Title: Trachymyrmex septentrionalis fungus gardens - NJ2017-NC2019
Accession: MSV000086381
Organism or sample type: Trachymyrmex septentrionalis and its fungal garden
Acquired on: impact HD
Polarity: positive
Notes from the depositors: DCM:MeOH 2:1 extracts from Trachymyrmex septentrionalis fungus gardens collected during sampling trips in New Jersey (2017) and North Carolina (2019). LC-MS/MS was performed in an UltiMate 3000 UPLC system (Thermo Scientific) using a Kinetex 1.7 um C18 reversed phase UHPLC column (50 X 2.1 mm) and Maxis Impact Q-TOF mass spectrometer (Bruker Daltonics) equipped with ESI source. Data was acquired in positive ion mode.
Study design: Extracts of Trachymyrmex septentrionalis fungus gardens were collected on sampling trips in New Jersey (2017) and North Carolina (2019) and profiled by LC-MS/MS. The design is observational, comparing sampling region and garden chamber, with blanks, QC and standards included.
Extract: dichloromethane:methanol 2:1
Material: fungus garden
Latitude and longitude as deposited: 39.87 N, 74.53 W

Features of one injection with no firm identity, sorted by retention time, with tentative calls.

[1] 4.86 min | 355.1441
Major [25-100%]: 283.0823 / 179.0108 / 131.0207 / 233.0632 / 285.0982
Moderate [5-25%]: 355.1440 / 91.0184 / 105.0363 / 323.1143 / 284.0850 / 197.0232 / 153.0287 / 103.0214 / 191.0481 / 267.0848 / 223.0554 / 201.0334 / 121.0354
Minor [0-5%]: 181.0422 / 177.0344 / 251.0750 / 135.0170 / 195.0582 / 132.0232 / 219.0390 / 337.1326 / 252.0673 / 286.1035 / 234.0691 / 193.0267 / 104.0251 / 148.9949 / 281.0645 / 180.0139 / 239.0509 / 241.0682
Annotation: Probably not a sample metabolite as such: iron adduct ion, FeC16H29NO4+.

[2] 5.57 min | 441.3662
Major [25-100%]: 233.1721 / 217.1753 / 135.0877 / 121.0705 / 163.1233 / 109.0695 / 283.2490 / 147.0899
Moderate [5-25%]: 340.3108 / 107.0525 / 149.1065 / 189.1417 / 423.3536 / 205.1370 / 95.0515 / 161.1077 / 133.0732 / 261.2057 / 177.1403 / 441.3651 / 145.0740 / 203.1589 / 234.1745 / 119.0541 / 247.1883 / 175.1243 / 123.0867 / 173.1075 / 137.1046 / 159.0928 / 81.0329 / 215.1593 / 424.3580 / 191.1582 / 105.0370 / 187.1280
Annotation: Small ions: 173.1075 C11H13N2+, 163.1233 C10H15N2+, 161.1077 C10H13N2+.

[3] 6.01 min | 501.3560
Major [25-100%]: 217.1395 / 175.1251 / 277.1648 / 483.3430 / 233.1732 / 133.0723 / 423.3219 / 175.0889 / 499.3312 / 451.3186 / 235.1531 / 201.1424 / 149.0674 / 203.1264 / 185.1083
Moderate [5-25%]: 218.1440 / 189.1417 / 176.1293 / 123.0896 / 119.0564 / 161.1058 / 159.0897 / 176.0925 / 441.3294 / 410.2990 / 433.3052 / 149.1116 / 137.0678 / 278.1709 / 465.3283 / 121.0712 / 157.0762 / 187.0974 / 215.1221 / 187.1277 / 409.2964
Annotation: Small ions: 157.0762 C10H9N2+.

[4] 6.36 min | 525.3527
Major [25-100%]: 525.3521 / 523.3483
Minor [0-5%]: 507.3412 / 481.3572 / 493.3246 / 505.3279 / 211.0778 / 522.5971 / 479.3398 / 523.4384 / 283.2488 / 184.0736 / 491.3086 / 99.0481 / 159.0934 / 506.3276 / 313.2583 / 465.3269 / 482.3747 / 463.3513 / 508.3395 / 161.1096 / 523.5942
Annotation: Neutral losses: H2O to 507.3412, CH4O to 493.3246.

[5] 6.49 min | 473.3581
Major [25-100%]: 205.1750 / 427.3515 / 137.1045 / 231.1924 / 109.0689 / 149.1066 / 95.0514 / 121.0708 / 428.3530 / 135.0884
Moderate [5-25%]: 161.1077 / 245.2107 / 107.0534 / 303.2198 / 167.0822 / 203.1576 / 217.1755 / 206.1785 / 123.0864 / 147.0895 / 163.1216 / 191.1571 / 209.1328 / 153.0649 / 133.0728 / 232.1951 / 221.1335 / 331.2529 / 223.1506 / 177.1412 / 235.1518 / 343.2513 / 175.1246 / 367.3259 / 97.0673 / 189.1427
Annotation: Neutral losses: CH2O2 to 427.3515. Small ions: 161.1077 C10H13N2+.

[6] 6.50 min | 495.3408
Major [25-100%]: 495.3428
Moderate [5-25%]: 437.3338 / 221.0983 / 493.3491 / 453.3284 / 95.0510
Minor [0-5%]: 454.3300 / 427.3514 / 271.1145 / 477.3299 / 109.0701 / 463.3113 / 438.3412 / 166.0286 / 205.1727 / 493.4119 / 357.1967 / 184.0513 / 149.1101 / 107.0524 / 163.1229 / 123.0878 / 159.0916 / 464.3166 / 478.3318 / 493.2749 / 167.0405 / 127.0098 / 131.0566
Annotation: Neutral losses: H2O to 477.3299, C2H2O to 453.3284. Small ions: 163.1229 C10H15N2+, 159.0916 C10H11N2+.

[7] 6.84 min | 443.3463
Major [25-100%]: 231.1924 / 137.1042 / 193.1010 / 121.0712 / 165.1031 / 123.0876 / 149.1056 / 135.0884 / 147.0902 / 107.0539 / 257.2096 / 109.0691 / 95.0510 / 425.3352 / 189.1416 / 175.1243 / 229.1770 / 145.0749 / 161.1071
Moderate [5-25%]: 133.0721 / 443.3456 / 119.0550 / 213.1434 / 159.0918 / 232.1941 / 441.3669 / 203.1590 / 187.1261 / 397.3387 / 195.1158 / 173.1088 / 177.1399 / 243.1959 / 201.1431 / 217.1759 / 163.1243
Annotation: Neutral losses: H2O to 425.3352. Small ions: 161.1071 C10H13N2+, 159.0918 C10H11N2+.

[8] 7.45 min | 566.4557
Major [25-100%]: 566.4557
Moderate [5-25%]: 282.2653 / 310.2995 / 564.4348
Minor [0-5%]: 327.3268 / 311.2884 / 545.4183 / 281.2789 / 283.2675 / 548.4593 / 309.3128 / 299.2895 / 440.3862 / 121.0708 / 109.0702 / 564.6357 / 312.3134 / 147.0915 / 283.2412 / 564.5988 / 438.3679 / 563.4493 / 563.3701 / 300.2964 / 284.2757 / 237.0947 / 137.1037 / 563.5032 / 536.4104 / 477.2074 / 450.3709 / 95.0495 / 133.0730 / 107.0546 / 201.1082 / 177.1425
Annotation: Small ions: 147.0915 C9H11N2+, 95.0495 C6H7O+.

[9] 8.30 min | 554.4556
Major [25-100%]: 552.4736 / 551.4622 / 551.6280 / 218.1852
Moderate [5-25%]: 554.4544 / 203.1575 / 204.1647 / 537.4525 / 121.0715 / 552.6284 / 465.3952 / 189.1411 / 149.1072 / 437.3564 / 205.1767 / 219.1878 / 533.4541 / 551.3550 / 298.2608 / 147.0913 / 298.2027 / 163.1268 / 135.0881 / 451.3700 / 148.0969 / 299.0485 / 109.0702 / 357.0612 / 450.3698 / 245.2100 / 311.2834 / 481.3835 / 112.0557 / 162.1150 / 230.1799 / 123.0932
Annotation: Small ions: 149.1072 C9H13N2+, 148.0969 C6H14NO3+, 147.0913 C9H11N2+.
